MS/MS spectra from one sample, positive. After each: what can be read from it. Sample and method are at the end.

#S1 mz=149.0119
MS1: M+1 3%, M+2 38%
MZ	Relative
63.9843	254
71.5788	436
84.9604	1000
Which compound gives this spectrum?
Likely inorganic or metal-containing ion. A better scan would help confirm this. Observed at 19.0 min. Collision energy 30.

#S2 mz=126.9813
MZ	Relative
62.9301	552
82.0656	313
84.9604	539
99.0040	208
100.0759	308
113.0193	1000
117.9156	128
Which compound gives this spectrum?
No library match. No formula scored well. Observed at 19.0 min. Collision energy 30.

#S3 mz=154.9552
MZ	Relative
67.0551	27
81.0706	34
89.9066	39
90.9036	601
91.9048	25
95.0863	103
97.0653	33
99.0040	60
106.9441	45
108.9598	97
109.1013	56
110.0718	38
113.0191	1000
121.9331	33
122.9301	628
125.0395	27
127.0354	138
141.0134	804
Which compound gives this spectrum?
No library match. No formula scored well. Neutral losses: CH4O to 122.9301. Observed at 19.0 min. Collision energy 30.

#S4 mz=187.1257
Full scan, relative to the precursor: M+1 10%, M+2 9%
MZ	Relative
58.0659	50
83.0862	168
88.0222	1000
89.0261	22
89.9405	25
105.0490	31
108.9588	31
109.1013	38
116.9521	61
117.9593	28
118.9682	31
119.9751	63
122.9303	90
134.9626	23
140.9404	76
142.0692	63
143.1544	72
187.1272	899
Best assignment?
[M+H]+ of C9H18N2S; best candidate, uncertain: 3-cyclohexyl-1,1-dimethylthiourea, CN(C)C(=S)NC1CCCCC1. Observed at 19.0 min. Collision energy 30.
Assigned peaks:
- 187.1272 = C9H19N2S+ (precursor)
- 143.1544 = C8H19N2+ loss of CS
- 142.0692 = C7H12NS+ loss of C2H7N
- 88.0222 = C3H6NS+ loss of C6H13N
- 83.0862 = C6H11+
- 58.0659 = C3H8N+
Possible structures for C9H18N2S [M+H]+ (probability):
- 3-cyclohexyl-1,1-dimethylthiourea, CN(C)C(=S)NC1CCCCC1, p=0.61
- something else, p=0.39

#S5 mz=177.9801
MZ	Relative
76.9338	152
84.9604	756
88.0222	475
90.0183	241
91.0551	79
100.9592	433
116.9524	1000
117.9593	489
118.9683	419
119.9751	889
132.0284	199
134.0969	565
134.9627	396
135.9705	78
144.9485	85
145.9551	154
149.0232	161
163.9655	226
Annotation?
Likely inorganic or metal-containing ion. Observed at 19.1 min. Collision energy 30.

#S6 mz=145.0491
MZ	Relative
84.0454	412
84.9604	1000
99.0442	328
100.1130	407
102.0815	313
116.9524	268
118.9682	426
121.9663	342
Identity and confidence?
Ion formula probably C6H9O4+. Much of the strong signal is not assigned to this ion. Observed at 19.1 min. Collision energy 30.

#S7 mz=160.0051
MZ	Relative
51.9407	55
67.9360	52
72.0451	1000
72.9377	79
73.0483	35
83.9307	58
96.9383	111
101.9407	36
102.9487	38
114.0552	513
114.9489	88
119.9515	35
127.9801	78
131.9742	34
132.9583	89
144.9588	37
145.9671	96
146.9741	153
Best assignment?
Likely inorganic or metal-containing ion. Observed at 19.1 min. Collision energy 30.

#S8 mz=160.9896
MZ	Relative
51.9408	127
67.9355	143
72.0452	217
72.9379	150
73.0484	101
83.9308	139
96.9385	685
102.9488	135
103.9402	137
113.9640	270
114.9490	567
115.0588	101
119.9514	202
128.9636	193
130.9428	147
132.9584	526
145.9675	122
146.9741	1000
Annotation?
Likely inorganic or metal-containing ion. Observed at 19.1 min. Collision energy 30.

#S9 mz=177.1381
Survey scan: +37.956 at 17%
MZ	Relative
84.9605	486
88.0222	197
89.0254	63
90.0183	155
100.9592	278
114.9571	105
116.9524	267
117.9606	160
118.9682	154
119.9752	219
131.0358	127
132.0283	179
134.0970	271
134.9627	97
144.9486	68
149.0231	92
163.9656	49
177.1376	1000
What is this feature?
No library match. No formula scored well. Small ions: 134.0970 C9H12N+. Observed at 19.1 min. Collision energy 30.

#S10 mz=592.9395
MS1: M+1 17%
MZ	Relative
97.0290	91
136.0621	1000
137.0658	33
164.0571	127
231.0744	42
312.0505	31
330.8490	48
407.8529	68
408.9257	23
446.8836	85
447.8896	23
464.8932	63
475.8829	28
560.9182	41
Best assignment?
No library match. No formula scored well. Small ions: 164.0571 C6H6N5O+, 136.0621 C5H6N5+, 97.0290 C5H5O2+. Observed at 19.1 min. Collision energy 30.

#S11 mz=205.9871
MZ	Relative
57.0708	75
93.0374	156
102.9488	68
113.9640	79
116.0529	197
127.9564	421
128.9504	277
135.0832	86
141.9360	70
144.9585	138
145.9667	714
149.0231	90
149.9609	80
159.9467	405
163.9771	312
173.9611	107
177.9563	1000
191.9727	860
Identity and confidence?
Likely inorganic or metal-containing ion. Observed at 19.2 min. Collision energy 30.

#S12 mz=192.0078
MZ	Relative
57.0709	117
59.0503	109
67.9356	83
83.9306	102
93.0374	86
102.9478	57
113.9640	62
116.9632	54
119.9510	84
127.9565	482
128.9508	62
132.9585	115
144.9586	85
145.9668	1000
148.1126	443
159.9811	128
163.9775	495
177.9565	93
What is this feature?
Likely inorganic or metal-containing ion. Observed at 19.2 min. Collision energy 30.

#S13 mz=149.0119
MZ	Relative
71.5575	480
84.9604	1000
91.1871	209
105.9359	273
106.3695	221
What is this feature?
Likely inorganic or metal-containing ion. A better scan would help confirm this. Observed at 19.2 min. Collision energy 30.

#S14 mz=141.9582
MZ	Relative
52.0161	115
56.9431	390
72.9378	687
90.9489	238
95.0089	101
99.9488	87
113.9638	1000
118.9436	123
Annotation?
Likely inorganic or metal-containing ion. Observed at 19.2 min. Collision energy 30.

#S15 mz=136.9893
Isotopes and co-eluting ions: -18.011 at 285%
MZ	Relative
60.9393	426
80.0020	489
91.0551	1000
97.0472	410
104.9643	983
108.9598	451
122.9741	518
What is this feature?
Likely inorganic or metal-containing ion. A better scan would help confirm this. Observed at 19.2 min. Collision energy 30.

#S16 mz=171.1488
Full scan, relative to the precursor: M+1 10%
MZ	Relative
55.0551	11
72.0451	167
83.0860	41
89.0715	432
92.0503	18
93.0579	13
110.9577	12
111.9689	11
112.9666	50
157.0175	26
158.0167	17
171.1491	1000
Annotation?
[M+H]+ of C9H18N2O; best candidate, uncertain: 3-Cyclohexyl-1,1-dimethylurea, CN(C)C(=O)NC1CCCCC1. Observed at 19.2 min. Collision energy 30.
Assigned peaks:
- 171.1491 = C9H19N2O+ (precursor)
- 92.0503 = C6H6N+ loss of C3H13NO
- 89.0715 = C3H9N2O+ loss of C6H10
- 83.0860 = C6H11+ loss of C3H8N2O
- 72.0451 = C3H6NO+ loss of C6H13N
Possible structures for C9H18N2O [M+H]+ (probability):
- 3-Cyclohexyl-1,1-dimethylurea, CN(C)C(=O)NC1CCCCC1, p=0.65
- something else, p=0.35

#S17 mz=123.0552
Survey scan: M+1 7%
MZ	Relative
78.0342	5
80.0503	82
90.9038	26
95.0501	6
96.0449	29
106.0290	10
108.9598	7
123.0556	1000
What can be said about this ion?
[M+H]+ of C6H6N2O; best candidate, uncertain: Nicotinamide, NC(=O)c1cccnc1. Class: Pyridines and derivatives. Observed at 19.2 min. Collision energy 30.
Assigned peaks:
- 123.0556 = C6H7N2O+ (precursor)
- 106.0290 = C6H4NO+ loss of NH3
- 96.0449 = C5H6NO+ loss of HCN
- 80.0503 = C5H6N+ loss of HNCO
- 78.0342 = C5H4N+ loss of CH3NO
Possible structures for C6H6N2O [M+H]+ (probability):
- Nicotinamide, NC(=O)c1cccnc1, p=0.53
- Isonicotinamide, NC(=O)c1ccncc1, p=0.05
- something else, p=0.42

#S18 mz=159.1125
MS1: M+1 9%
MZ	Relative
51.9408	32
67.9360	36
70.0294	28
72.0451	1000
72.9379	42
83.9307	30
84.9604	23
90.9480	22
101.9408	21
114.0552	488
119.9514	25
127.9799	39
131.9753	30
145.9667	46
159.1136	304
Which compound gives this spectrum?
[M+H]+ of C7H14N2O2; best candidate, uncertain: N,N-dimethylmorpholine-4-carboxamide, CN(C)C(=O)N1CCOCC1. Observed at 19.2 min. Collision energy 30.
Assigned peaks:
- 159.1136 = C7H15N2O2+ (precursor)
- 114.0552 = C5H8NO2+ loss of C2H7N
- 72.0451 = C3H6NO+ loss of C4H9NO
Possible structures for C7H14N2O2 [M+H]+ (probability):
- N,N-dimethylmorpholine-4-carboxamide, CN(C)C(=O)N1CCOCC1, p=0.53
- something else, p=0.47

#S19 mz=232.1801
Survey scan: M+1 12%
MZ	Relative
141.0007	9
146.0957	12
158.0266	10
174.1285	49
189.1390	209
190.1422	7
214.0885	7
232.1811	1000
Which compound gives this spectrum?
Ion formula probably C14H22N3+. Observed at 19.3 min. Collision energy 30.
Assigned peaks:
- 232.1811 = C14H22N3+ (precursor)
- 189.1390 = C12H17N2+ loss of C2H5N
- 174.1285 = C12H16N+ loss of C2H6N2

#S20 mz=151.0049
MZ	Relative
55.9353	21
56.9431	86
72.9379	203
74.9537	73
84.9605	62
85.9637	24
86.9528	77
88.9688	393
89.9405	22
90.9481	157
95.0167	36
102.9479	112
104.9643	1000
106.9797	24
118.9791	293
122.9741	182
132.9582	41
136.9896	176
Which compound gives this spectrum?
Likely inorganic or metal-containing ion. Observed at 19.3 min. Collision energy 30.

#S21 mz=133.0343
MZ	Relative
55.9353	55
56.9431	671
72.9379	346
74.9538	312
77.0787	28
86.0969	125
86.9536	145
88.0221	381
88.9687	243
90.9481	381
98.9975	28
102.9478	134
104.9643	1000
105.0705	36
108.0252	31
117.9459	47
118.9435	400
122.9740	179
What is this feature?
Likely inorganic or metal-containing ion. Observed at 19.3 min. Collision energy 30.

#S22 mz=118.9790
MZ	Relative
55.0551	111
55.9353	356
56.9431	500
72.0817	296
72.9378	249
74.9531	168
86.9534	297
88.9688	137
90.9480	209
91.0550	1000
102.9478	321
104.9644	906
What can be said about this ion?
Likely inorganic or metal-containing ion. Observed at 19.3 min. Collision energy 30.

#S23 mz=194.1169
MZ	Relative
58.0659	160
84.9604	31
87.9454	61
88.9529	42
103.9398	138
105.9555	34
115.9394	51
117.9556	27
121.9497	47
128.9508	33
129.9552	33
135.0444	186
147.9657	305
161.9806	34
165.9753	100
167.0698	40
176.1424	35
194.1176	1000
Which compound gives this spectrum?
Ion formula probably C11H16NO2+. A better scan would help confirm this. Observed at 19.3 min. Collision energy 30.

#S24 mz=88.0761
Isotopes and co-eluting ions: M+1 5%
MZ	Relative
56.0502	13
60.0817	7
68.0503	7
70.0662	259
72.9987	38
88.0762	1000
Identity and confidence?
The ion is C4H10NO+. Observed at 19.3 min. Collision energy 30.
Assigned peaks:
- 88.0762 = C4H10NO+ (precursor)
- 70.0662 = C4H8N+ loss of H2O
- 56.0502 = C3H6N+ loss of CH4O
Possible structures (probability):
- Diethanolamine, OCCNCCO as [M+H-H2O]+, p=0.28
- 1,2-dimethylaziridin-2-ol, CN1CC1(C)O as [M+H]+, p=0.05
- 2-(1-Aziridinyl)ethanol, OCCN1CC1 as [M+H]+, p=0.04
- something else, p=0.63

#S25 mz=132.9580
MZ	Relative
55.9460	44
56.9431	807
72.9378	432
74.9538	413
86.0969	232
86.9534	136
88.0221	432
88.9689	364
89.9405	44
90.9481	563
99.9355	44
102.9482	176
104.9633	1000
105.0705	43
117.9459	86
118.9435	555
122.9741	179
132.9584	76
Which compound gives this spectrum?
Likely inorganic or metal-containing ion. Observed at 19.3 min. Collision energy 30.

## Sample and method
Species: Homo sapiens
Mass spectrometer: Agilent 6545 QTOF
Material: breast cancer cells
Genotype: KDM2B knockdown (shKDM2B)
Extract: 80% methanol
Strain: MDA-MB-231
Sample: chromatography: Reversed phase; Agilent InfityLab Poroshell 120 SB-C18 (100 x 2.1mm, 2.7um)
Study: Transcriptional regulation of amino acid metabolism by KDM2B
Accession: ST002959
